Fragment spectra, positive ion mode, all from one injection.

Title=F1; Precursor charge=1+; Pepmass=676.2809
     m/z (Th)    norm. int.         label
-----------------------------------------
     207.1012           100   C12H15O3+
     165.0908            81   C10H13O2+
     225.1116            54   C12H17O4+
     161.0960            39    C11H13O+
     387.1648            18   C18H27O9+
     189.0911            13   C12H13O2+
     369.1545            11   C18H25O8+
     137.0959            10     C9H13O+
     336.8952             6
     147.0806             6    C10H11O+
     107.0493             5      C7H7O+
Annotation: Likely formula C30H42O16 ([M+NH4]+, ion C30H46NO16+). A better scan would help confirm this. Elutes at 4.5 min.

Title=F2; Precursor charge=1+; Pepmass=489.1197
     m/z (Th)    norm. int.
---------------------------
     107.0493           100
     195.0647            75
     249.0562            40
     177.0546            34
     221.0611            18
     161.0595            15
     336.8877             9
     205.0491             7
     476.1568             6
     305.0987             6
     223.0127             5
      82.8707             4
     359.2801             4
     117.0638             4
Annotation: Small ions: 107.0493 C7H7O+. Ranked ion formulas (unconfirmed): C22H26NaO9S+ 0.18. Elutes at 4.5 min.

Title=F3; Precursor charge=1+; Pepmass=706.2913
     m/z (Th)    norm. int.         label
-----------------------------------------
     207.1012           100   C12H15O3+
     165.0908            89   C10H13O2+
     225.1118            46   C12H17O4+
     161.0957            37    C11H13O+
     387.1647            16   C18H27O9+
     137.0961            11     C9H13O+
     369.1540            10   C18H25O8+
     189.0908            10   C12H13O2+
     179.1065             6   C11H15O2+
     147.0797             5    C10H11O+
Annotation: Best ion formula, uncertain: C31H48NO17+. A better scan would help confirm this. Elutes at 4.5 min.

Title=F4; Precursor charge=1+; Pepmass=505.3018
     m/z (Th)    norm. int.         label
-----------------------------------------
     505.3015           100 C26H41N4O6+ (precursor)
     477.3065            49 C25H41N4O5+ (loss of CO)
     446.2286            17 C23H32N3O6+ (loss of C3H9N)
     100.0760            15    C5H10NO+
     117.1024            12   C5H13N2O+
     336.8721            10
     336.9081             8
     137.0599             7     C8H9O2+
     116.0307             5
     336.8357             5
     335.8722             5
     286.7867             5
     147.1146             5
     377.2462             4
     475.5312             4
Annotation: Best ion formula, uncertain: C26H41N4O6+. Elutes at 4.6 min.

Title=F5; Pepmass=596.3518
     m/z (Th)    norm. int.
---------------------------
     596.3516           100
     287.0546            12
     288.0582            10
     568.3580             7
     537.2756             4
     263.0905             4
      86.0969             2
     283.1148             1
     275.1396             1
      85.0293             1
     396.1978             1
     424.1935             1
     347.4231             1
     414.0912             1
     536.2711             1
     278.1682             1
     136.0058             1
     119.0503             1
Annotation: Neutral losses: CO to 568.3580. Small ions: 86.0969 C5H12N+, 85.0293 C4H5O2+. Elutes at 4.6 min.

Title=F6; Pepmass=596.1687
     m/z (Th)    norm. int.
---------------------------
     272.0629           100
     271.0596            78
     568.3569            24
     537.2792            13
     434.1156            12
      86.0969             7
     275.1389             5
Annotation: Best ion formula, uncertain: C27H31O15+. The selected precursor is its M+1 isotope peak. Elutes at 4.7 min.

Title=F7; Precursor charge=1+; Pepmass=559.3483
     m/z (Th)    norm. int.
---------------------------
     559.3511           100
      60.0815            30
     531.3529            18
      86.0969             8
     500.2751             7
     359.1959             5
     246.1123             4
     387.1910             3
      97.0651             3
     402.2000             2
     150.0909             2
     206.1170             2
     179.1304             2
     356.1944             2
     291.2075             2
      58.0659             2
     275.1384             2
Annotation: Neutral losses: CO to 531.3529, C3H9N to 500.2751. Small ions: 97.0651 C6H9O+, 86.0969 C5H12N+, 60.0815 C3H10N+, 58.0659 C3H8N+. Ranked ion formulas (unconfirmed): C30H47N4O6+ 0.09. Elutes at 4.7 min.

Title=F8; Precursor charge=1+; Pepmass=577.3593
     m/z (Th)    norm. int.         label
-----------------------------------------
     577.3588           100 C30H49N4O7+ (precursor)
     549.3630            15 C29H49N4O6+ (loss of CO)
      60.0815            14     C3H10N+
      86.0968            11     C5H12N+
     518.2851             8 C27H40N3O7+ (loss of C3H9N)
     248.1286             5  C14H18NO3+
     474.2591             5 C25H36N3O6+ (loss of C5H13NO)
     295.1651             4 C15H23N2O4+
     180.1018             4  C10H14NO2+
     446.2629             3
     361.2132             2 C20H29N2O4+
     182.0811             1   C9H12NO3+
      58.0657             1      C3H8N+
      83.0817             1
Annotation: Best ion formula, uncertain: C30H49N4O7+. Elutes at 4.8 min.

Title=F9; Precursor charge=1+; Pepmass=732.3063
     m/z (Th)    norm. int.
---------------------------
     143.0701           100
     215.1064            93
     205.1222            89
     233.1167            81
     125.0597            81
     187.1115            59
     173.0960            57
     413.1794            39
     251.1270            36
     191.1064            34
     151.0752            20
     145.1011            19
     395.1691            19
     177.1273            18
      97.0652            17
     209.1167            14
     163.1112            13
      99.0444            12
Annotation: Ranked ion formulas (unconfirmed): C33H50NO17+ 0.89. The first would be C33H46O17 as [M+NH4]+. If C33H50NO17+: peaks explained: 413.1794 C20H29O9+, 395.1691 C20H27O8+, 251.1270 C14H19O4+, 233.1167 C14H17O3+, 215.1064 C14H15O2+, 209.1167 C12H17O3+, 205.1222 C13H17O2+, 191.1064 C12H15O2+, 187.1115 C13H15O+, 177.1273 C12H17O+, 173.0960 C12H13O+, 163.1112 C11H15O+, 151.0752 C9H11O2+, 145.1011 C11H13+, 143.0701 C7H11O3+, 125.0597 C7H9O2+, 99.0444 C5H7O2+, 97.0652 C6H9O+. Elutes at 4.8 min.

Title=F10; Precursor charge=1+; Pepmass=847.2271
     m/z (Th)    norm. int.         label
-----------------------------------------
     317.0649           100   C16H13O7+
     207.0649            65   C11H11O4+
     479.1178            22  C22H23O12+
     175.0387             9    C10H7O3+
     351.1076             4   C17H19O8+
Annotation: Likely formula C39H42O21 ([M+H]+, ion C39H43O21+). Likely class: Flavonoids. Elutes at 4.8 min.

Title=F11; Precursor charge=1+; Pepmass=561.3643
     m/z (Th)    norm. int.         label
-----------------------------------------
     561.3635           100 C30H49N4O6+ (precursor)
     533.3687            28 C29H49N4O5+ (loss of CO)
      60.0814            26     C3H10N+
      86.0968            15     C5H12N+
     502.2900            15 C27H40N3O6+ (loss of C3H9N)
     248.1276             7  C14H18NO3+
     208.1328             6  C12H18NO2+
     361.2114             3 C20H29N2O4+
      97.0650             3      C6H9O+
     295.1646             3 C15H23N2O4+
     358.2117             2 C20H28N3O3+
     389.2056             2 C21H29N2O5+ (loss of C9H20N2O)
     404.2166             2 C21H30N3O5+ (loss of C9H19NO)
     182.1538             2   C11H20NO+
     236.1277             2  C13H18NO3+
     474.2957             2 C26H40N3O5+ (loss of C4H9NO)
     173.1644             2   C9H21N2O+
     210.1483             1  C12H20NO2+
Annotation: Best ion formula, uncertain: C30H49N4O6+. Elutes at 4.9 min.

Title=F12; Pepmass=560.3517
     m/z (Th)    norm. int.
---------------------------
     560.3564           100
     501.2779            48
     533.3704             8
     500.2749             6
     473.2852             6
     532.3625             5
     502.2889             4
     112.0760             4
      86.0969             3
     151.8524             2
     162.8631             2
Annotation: Neutral losses: C3H9N to 501.2779. Small ions: 112.0760 C6H10NO+, 86.0969 C5H12N+. Elutes at 4.9 min.

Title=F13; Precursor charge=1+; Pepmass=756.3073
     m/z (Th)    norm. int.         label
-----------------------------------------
     143.0702           100    C7H11O3+
     233.1168            98   C14H17O3+
     215.1062            88   C14H15O2+
     205.1220            85   C13H17O2+
     125.0597            72     C7H9O2+
     413.1800            50   C20H29O9+
     173.0960            47    C12H13O+
     251.1273            44   C14H19O4+
     187.1113            44    C13H15O+
     147.0438            29     C9H7O2+
     191.1059            23   C12H15O2+
     151.0750            21    C9H11O2+
     177.1272            18    C12H17O+
     209.1171            15   C12H17O3+
     395.1690            13   C20H27O8+
      97.0651            12      C6H9O+
      99.0445            11     C5H7O2+
     145.1016            11     C11H13+
Annotation: Likely formula C35H46O17 ([M+NH4]+, ion C35H50NO17+). Elutes at 5.0 min.

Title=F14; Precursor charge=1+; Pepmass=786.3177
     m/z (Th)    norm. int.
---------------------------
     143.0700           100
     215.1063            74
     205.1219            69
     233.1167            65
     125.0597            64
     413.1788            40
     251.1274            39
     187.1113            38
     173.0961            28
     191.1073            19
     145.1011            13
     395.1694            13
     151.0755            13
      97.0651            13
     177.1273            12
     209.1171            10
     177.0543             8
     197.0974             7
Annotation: Small ions: 145.1011 C11H13+, 97.0651 C6H9O+. Elutes at 5.0 min.

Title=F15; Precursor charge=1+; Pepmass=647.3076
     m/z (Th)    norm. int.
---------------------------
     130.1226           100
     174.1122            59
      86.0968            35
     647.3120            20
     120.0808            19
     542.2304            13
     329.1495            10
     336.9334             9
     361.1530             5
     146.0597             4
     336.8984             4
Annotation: Small ions: 120.0808 C8H10N+, 86.0968 C5H12N+. Elutes at 5.0 min.

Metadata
Organism: Notocactus
Mass spectrometer: Orbitrap Fusion
Setting: botanical garden, adult live plants
Material: stem
Title: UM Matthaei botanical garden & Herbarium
Keywords: Plant peptides
MassIVE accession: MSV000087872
